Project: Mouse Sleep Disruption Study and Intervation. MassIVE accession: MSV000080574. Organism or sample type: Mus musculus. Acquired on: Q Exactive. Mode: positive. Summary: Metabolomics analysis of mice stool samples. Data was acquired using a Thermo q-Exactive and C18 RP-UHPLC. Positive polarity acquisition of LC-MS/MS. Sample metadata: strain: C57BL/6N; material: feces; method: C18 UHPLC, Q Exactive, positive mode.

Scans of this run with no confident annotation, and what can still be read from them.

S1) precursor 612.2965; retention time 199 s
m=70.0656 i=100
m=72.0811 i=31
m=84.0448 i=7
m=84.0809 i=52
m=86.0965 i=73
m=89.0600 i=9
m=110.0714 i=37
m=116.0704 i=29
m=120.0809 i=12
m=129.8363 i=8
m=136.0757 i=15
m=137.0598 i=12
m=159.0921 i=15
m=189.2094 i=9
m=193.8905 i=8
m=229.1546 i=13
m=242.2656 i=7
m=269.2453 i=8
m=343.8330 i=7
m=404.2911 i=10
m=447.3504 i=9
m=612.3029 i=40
Small ions: 116.0704 C5H10NO2+, 89.0600 C4H9O2+, 86.0965 C5H12N+, 84.0809 C5H10N+, 84.0448 C4H6NO+, 72.0811 C4H10N+, 70.0656 C4H8N+. No confident formula. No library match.

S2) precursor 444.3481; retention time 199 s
m=69.0702 i=5 [C5H9+]
m=70.0655 i=31 [C4H8N+]
m=72.0811 i=15 [C4H10N+]
m=84.0810 i=21 [C5H10N+]
m=86.0602 i=10 [C4H8NO+]
m=86.0966 i=42 [C5H12N+]
m=95.0854 i=11 [C7H11+]
m=104.0529 i=6
m=107.0857 i=10 [C8H11+]
m=116.0707 i=11 [C5H10NO2+]
m=119.0858 i=5 [C9H11+]
m=120.0807 i=6
m=121.1012 i=5 [C9H13+]
m=133.1011 i=9 [C10H13+]
m=145.1012 i=9 [C11H13+]
m=150.0581 i=11
m=161.1326 i=5 [C12H17+]
m=172.1335 i=12 [C9H18NO2+]
m=173.1320 i=8 [C13H17+]
m=332.1108 i=5
m=404.2793 i=73
m=444.3476 i=100 [C28H46NO3+ (precursor)]
Tentative composition C28H46NO3+. (p = 0.72)

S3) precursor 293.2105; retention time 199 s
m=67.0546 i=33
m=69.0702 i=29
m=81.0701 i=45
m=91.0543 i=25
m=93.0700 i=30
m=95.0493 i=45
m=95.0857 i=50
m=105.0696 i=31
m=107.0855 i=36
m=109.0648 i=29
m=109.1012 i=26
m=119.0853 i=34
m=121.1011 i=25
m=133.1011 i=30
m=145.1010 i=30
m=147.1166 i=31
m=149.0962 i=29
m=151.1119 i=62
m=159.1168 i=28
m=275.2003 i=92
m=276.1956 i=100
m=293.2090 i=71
Precursor loses H2O to 275.2003. Small ions: 159.1168 C12H15+, 147.1166 C11H15+, 145.1010 C11H13+, 133.1011 C10H13+, 121.1011 C9H13+, 119.0853 C9H11+, 109.1012 C8H13+, 107.0855 C8H11+, 105.0696 C8H9+, 95.0857 C7H11+, 93.0700 C7H9+, 91.0543 C7H7+, 81.0701 C6H9+, 69.0702 C5H9+, 67.0546 C5H7+. No confident formula. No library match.

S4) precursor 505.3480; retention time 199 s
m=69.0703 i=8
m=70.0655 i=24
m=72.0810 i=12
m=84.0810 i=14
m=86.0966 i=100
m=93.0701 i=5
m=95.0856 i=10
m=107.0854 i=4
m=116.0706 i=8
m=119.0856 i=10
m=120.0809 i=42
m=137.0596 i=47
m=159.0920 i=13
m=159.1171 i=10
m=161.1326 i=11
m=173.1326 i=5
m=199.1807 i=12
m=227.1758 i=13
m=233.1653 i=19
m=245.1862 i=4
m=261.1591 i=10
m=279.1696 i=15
Small ions: 161.1326 C12H17+, 159.1171 C12H15+, 159.0920 C10H11N2+, 119.0856 C9H11+, 116.0706 C5H10NO2+, 95.0856 C7H11+, 86.0966 C5H12N+, 84.0810 C5H10N+, 72.0810 C4H10N+, 70.0655 C4H8N+, 69.0703 C5H9+. Formula candidates: C25H49N2O8+ (100% of fragment height). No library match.

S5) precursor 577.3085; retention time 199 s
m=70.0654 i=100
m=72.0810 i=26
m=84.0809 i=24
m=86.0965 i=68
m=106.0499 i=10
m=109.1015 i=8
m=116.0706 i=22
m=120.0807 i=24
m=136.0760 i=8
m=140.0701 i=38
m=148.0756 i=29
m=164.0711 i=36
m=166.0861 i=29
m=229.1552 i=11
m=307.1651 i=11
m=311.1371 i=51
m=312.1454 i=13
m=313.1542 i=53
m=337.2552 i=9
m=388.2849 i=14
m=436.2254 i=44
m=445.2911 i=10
Small ions: 116.0706 C5H10NO2+, 109.1015 C8H13+, 106.0499 C3H8NO3+, 86.0965 C5H12N+, 84.0809 C5H10N+, 72.0810 C4H10N+, 70.0654 C4H8N+. No confident formula. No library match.

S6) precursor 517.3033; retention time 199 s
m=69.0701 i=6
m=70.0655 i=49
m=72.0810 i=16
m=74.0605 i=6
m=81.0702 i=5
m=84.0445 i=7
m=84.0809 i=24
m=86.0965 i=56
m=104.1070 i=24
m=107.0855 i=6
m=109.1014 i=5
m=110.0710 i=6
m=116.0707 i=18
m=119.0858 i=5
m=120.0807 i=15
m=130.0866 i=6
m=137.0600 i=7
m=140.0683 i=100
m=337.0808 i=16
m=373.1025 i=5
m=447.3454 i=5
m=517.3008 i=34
Small ions: 130.0866 C6H12NO2+, 116.0707 C5H10NO2+, 110.0710 C5H8N3+, 107.0855 C8H11+, 104.1070 C5H14NO+, 86.0965 C5H12N+, 84.0809 C5H10N+, 84.0445 C4H6NO+, 81.0702 C6H9+, 74.0605 C3H8NO+, 72.0810 C4H10N+, 70.0655 C4H8N+, 69.0701 C5H9+. No confident formula. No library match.

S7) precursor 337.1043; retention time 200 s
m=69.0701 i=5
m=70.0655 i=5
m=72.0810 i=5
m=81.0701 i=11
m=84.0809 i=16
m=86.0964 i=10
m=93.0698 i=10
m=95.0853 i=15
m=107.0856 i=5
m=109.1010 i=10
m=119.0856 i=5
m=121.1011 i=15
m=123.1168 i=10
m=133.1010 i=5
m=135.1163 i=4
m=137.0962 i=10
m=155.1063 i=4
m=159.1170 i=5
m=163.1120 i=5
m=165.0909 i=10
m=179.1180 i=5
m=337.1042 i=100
Small ions: 159.1170 C12H15+, 135.1163 C10H15+, 133.1010 C10H13+, 123.1168 C9H15+, 121.1011 C9H13+, 119.0856 C9H11+, 109.1010 C8H13+, 107.0856 C8H11+, 95.0853 C7H11+, 93.0698 C7H9+, 86.0964 C5H12N+, 84.0809 C5H10N+, 81.0701 C6H9+, 72.0810 C4H10N+, 70.0655 C4H8N+, 69.0701 C5H9+. Formula candidates: C16H21N2O2S2+ (100% of fragment height). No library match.

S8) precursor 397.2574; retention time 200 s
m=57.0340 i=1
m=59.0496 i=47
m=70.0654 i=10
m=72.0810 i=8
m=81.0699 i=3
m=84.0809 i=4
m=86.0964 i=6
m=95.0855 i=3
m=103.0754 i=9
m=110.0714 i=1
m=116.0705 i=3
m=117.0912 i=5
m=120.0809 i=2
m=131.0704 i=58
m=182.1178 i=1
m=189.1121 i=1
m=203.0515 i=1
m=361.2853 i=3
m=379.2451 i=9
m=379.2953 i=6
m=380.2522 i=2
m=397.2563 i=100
Small ions: 116.0705 C5H10NO2+, 86.0964 C5H12N+, 84.0809 C5H10N+, 81.0699 C6H9+, 72.0810 C4H10N+, 70.0654 C4H8N+, 59.0496 C3H7O+. No confident formula. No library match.

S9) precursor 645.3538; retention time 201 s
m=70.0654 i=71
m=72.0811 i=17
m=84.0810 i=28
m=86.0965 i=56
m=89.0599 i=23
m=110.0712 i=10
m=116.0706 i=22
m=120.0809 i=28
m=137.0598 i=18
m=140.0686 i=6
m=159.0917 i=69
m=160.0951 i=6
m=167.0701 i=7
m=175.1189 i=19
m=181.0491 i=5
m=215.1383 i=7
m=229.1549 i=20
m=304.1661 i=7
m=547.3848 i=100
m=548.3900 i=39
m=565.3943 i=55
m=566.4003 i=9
Small ions: 159.0917 C10H11N2+, 116.0706 C5H10NO2+, 89.0599 C4H9O2+, 86.0965 C5H12N+, 84.0810 C5H10N+, 72.0811 C4H10N+, 70.0654 C4H8N+. No confident formula. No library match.

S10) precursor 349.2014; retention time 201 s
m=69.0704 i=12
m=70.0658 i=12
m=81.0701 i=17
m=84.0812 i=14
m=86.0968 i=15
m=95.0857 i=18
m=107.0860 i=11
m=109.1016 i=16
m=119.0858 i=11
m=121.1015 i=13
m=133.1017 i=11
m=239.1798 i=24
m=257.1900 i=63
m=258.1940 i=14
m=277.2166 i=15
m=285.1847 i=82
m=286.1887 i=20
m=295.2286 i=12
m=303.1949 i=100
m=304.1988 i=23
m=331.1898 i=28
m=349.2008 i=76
Precursor loses H2O to 331.1898, CH2O2 to 303.1949, CH2O2 + H2O to 285.1847. Small ions: 133.1017 C10H13+, 121.1015 C9H13+, 119.0858 C9H11+, 109.1016 C8H13+, 107.0860 C8H11+, 95.0857 C7H11+, 86.0968 C5H12N+, 84.0812 C5H10N+, 81.0701 C6H9+, 70.0658 C4H8N+, 69.0704 C5H9+. No confident formula. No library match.

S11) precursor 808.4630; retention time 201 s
m=70.0655 i=59 [C4H8N+]
m=72.0811 i=29 [C4H10N+]
m=86.0966 i=45 [C5H12N+]
m=120.0809 i=100
m=157.0978 i=15 [C7H13N2O2+]
m=167.0704 i=3
m=185.0923 i=10 [C8H13N2O3+]
m=207.1131 i=3
m=215.1393 i=90 [C10H19N2O3+]
m=216.1421 i=12
m=219.1495 i=74 [C13H19N2O+]
m=220.1529 i=11
m=233.1653 i=14 [C14H21N2O+]
m=235.1084 i=16 [C12H15N2O3+]
m=247.1440 i=57 [C14H19N2O2+]
m=248.1471 i=4
m=261.1598 i=15 [C15H21N2O2+]
m=302.1718 i=21
m=330.1826 i=4
m=348.1906 i=4
m=360.2280 i=21 [C20H30N3O3+]
m=361.2310 i=4
Tentative composition C42H62N7O9+. (p = 0.59)

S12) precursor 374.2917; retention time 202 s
m=62.0605 i=8 [C2H8NO+]
m=70.0655 i=17 [C4H8N+]
m=81.0701 i=10 [C6H9+]
m=84.0809 i=5 [C5H10N+]
m=86.0966 i=8 [C5H12N+]
m=88.0758 i=100 [C4H10NO+]
m=93.0698 i=7 [C7H9+]
m=95.0489 i=6 [C6H7O+]
m=95.0856 i=9 [C7H11+]
m=107.0855 i=10 [C8H11+]
m=109.0648 i=6 [C7H9O+]
m=109.1012 i=7 [C8H13+]
m=119.0855 i=5 [C9H11+]
m=121.1012 i=6 [C9H13+]
m=133.1012 i=5 [C10H13+]
m=135.1166 i=5 [C10H15+]
m=144.1382 i=6 [C8H18NO+]
m=159.1168 i=5 [C12H15+]
m=188.1645 i=16 [C10H22NO2+]
m=260.1856 i=13 [C13H26NO4+]
m=355.2635 i=11
m=374.2894 i=16 [C20H40NO5+ (precursor)]
C20H40NO5+; most likely C20H39NO5 as [M+H]+. No structure assigned. This scan alone may not settle the call. (p = 0.72)

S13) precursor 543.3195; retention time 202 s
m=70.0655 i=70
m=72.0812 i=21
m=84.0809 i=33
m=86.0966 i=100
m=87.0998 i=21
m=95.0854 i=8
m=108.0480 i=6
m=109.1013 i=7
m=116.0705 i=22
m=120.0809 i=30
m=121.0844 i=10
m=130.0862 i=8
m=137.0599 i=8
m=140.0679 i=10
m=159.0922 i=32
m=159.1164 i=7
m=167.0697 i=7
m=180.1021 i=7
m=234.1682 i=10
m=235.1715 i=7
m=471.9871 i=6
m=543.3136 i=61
Small ions: 159.1164 C12H15+, 116.0705 C5H10NO2+, 109.1013 C8H13+, 95.0854 C7H11+, 86.0966 C5H12N+, 84.0809 C5H10N+, 72.0812 C4H10N+, 70.0655 C4H8N+. No confident formula. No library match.

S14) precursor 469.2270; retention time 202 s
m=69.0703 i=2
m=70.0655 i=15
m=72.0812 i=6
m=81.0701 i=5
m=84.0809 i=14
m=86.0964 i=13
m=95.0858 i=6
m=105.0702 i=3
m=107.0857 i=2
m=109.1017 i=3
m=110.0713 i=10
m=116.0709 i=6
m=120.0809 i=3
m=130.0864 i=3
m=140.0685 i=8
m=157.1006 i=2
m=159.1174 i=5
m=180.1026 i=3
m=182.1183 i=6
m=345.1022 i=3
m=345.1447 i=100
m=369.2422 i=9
Small ions: 159.1174 C12H15+, 116.0709 C5H10NO2+, 95.0858 C7H11+, 86.0964 C5H12N+, 84.0809 C5H10N+, 81.0701 C6H9+, 72.0812 C4H10N+, 70.0655 C4H8N+. No confident formula. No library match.

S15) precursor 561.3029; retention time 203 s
m=69.0703 i=6 [C5H9+]
m=70.0655 i=55 [C4H8N+]
m=72.0813 i=13 [C4H10N+]
m=84.0446 i=4 [C4H6NO+]
m=84.0809 i=18 [C5H10N+]
m=86.0966 i=36 [C5H12N+]
m=93.0697 i=5 [C7H9+]
m=110.0715 i=5 [C5H8N3+]
m=116.0705 i=17 [C5H10NO2+]
m=120.0809 i=22
m=137.0600 i=4 [C8H9O2+]
m=142.0625 i=17 [C8H9NNa+]
m=159.0917 i=22 [C10H11N2+]
m=166.0863 i=4 [C9H12NO2+]
m=188.0689 i=14 [C9H11NNaO2+]
m=263.1379 i=7
m=301.1513 i=53
m=302.1536 i=6
m=368.2303 i=29 [C20H31N3NaO2+]
m=414.2363 i=55 [C21H33N3NaO4+]
m=415.2405 i=12
m=561.3044 i=100 [C30H42N4NaO5+ (precursor)]
Tentative composition C30H42N4NaO5+. (p = 0.68)
